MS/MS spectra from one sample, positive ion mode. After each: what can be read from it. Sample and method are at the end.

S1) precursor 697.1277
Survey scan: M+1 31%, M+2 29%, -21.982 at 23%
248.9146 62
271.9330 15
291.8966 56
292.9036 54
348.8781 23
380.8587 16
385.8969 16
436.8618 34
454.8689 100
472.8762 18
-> Likely inorganic or metal-containing ion. Retention 289 s. Collision energy 30.

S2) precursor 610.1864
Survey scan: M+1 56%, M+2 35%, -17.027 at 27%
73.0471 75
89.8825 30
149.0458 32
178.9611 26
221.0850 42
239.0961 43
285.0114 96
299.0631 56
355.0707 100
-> Likely siloxane background ion. Retention 294 s. Collision energy 30.

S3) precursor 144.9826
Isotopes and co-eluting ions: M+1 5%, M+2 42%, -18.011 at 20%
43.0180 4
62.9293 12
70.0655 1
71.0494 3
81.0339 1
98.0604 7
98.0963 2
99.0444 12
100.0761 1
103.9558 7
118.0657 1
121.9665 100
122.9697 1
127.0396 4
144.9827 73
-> Likely inorganic or metal-containing ion. A better scan would help confirm this. Retention 292 s. Collision energy 30.

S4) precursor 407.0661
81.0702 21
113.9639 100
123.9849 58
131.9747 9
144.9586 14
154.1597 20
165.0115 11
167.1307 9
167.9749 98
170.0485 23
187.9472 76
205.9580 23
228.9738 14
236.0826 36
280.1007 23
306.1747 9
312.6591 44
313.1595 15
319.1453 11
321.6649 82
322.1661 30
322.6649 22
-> Likely inorganic or metal-containing ion. The spectrum may be mixed. Retention 290 s. Collision energy 30.

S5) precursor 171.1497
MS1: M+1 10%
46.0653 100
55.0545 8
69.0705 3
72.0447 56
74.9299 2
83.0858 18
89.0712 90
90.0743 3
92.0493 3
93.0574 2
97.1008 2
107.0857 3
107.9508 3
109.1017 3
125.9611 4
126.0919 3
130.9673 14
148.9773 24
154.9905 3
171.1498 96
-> Likely 3-Cyclohexyl-1,1-dimethylurea, CN(C)C(=O)NC1CCCCC1 (C9H18N2O, [M+H]+). Likely class: Organic carbonic acids and derivatives. Retention 293 s. Collision energy 30.
Possible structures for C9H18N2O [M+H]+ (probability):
- 3-Cyclohexyl-1,1-dimethylurea, CN(C)C(=O)NC1CCCCC1 (0.90)
- none of these (0.10)
Annotated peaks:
- 46.0653 C2H8N+
- 55.0545 C4H7+
- 72.0447 C3H6NO+ (loss of C6H13N)
- 83.0858 C6H11+ (piece *C1CCCCC1)
- 89.0712 C3H9N2O+ (loss of C6H10)
- 171.1498 precursor

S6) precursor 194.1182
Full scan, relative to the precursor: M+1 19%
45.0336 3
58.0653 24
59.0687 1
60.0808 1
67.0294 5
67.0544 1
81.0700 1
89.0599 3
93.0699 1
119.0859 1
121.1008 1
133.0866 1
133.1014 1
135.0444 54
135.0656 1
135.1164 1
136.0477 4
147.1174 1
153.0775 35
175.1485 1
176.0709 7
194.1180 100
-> Ion C11H16NO2+, likely [M+H]+ of C11H15NO2; structure open. Retention 291 s. Collision energy 30.
Possible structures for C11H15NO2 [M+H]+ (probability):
- CNC(C)Cc1cccc(C(=O)O)c1 (in silico) (0.08)
- 1,3-Benzodioxolylbutanamine, CCC(N)Cc1ccc2c(c1)OCO2 (0.06)
- none of these (0.86)
Annotated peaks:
- 45.0336 C2H5O+
- 58.0653 C3H8N+
- 135.0444 C8H7O2+ (loss of C3H9N)
- 194.1180 precursor

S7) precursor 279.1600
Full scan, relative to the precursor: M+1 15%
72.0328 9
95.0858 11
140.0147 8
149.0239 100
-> Ion C16H23O4+, likely [M+H]+ of C16H22O4; structure open. Likely class: Benzene and substituted derivatives. Retention 293 s. Collision energy 30.
Possible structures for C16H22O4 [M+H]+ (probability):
- Dibutyl phthalate, CCCCOC(=O)c1ccccc1C(=O)OCCCC (0.30)
- Diisobutyl phthalate, CC(C)COC(=O)c1ccccc1C(=O)OCC(C)C (0.04)
- Octyl hydrogen phthalate, CCCCCCCCOC(=O)c1ccccc1C(=O)O (0.04)
- none of these (0.62)
Annotated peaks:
- 95.0858 C7H11+
- 149.0239 C8H5O3+

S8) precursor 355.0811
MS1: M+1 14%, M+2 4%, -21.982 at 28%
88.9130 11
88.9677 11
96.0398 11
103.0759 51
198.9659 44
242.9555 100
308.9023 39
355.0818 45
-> Fragments with one fitting formula: 103.0759 C5H11O2+. Ranked ion formulas (unconfirmed): C11H19N2O9S+ 0.23. Retention 292 s. Collision energy 30.

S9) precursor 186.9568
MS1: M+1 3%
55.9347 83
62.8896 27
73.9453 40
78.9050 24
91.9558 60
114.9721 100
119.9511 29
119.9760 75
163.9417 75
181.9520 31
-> Likely inorganic or metal-containing ion. Retention 291 s. Collision energy 30.

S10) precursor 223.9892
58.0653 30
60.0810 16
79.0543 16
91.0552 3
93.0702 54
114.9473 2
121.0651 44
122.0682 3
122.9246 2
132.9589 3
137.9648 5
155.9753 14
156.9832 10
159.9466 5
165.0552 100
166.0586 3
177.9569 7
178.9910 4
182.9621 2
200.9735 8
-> Unknown. The spectrum may be mixed. Retention 290 s. Collision energy 30.

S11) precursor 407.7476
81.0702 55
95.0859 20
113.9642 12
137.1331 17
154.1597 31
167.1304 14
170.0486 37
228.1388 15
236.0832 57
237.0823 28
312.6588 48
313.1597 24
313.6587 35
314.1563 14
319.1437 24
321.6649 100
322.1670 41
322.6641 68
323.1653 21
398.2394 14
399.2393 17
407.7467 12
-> Fragments with one fitting formula: 154.1597 C10H20N+, 137.1331 C10H17+, 95.0859 C7H11+, 81.0702 C6H9+. The spectrum may be mixed. Retention 291 s. Collision energy 30.

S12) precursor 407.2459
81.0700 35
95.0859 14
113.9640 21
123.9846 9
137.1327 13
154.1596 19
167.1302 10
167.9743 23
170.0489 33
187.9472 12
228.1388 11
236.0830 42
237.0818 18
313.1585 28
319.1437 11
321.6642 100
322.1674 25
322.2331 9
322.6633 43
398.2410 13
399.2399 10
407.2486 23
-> Likely multiply charged ion. Another ion of the same compound would help confirm this. Retention 290 s. Collision energy 30.

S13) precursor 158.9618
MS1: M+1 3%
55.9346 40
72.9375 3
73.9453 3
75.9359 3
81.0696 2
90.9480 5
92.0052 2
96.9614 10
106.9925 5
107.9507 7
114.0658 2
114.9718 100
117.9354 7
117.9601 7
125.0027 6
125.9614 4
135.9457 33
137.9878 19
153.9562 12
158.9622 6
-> Likely inorganic or metal-containing ion. Retention 290 s. Collision energy 30.

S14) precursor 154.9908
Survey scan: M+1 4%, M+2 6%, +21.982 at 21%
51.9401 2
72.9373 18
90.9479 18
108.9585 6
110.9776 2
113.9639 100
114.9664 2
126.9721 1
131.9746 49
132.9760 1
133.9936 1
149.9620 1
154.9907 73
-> Likely inorganic or metal-containing ion. Retention 290 s. Collision energy 30.

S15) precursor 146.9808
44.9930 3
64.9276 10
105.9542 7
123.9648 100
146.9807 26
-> Reads as magnesium adduct ion (MgC2H4N2O2Cl+). Retention 291 s. Collision energy 30.

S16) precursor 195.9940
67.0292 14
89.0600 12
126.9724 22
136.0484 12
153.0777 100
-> Unknown. Retention 289 s. Collision energy 30.

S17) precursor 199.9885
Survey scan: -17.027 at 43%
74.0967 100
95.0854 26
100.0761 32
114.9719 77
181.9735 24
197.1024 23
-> Reads as iron adduct ion (FeC5H8N2O3+). A better scan would help confirm this. Retention 293 s. Collision energy 30.

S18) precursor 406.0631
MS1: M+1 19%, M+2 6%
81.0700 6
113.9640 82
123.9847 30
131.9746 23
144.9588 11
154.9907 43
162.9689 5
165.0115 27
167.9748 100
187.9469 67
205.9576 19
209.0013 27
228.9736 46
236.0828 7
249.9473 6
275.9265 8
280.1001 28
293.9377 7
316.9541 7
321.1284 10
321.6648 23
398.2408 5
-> Likely inorganic or metal-containing ion. Retention 290 s. Collision energy 30.

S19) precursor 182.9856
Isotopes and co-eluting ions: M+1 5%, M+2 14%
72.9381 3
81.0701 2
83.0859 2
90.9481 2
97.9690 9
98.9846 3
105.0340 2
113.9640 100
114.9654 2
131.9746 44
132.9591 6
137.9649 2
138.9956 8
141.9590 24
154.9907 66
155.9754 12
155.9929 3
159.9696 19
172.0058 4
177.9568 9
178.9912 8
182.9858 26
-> Likely inorganic or metal-containing ion. Retention 291 s. Collision energy 30.

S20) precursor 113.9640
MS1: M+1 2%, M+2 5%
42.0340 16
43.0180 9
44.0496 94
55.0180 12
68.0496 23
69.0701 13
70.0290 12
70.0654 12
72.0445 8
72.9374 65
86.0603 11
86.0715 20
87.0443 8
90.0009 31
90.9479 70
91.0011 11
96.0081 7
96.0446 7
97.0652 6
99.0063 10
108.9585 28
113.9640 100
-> Reads as iron adduct ion (FeC2H4NO+). Retention 290 s. Collision energy 30.

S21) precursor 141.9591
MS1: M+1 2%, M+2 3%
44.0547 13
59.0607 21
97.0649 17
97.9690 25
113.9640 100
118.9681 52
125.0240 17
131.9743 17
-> Likely inorganic or metal-containing ion. Retention 291 s. Collision energy 30.

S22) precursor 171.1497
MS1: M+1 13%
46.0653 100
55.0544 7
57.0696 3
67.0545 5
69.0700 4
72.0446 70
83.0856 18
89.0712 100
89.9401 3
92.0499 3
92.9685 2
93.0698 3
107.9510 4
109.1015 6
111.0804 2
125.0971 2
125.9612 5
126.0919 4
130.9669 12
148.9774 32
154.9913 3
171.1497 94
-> Likely 3-Cyclohexyl-1,1-dimethylurea, CN(C)C(=O)NC1CCCCC1 (C9H18N2O, [M+H]+). Likely class: Organic carbonic acids and derivatives. Retention 289 s. Collision energy 30.
Possible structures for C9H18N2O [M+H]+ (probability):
- 3-Cyclohexyl-1,1-dimethylurea, CN(C)C(=O)NC1CCCCC1 (0.89)
- none of these (0.11)
Annotated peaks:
- 46.0653 C2H8N+
- 55.0544 C4H7+
- 67.0545 C5H7+
- 72.0446 C3H6NO+ (loss of C6H13N)
- 83.0856 C6H11+ (piece *C1CCCCC1)
- 89.0712 C3H9N2O+ (loss of C6H10)
- 109.1015 C8H13+ (loss of CH6N2O)
- 126.0919 C7H12NO+ (loss of C2H7N)
- 171.1497 precursor

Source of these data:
Mass spectrometer: Thermo Orbitrap Exploris 120
Material: sterilized milk culture
Treatment: thermophilic isolate inoculated, 55 C for 48 hours
Method: positive ion mode
Strain: isolate FR1
Group: thermophile
Run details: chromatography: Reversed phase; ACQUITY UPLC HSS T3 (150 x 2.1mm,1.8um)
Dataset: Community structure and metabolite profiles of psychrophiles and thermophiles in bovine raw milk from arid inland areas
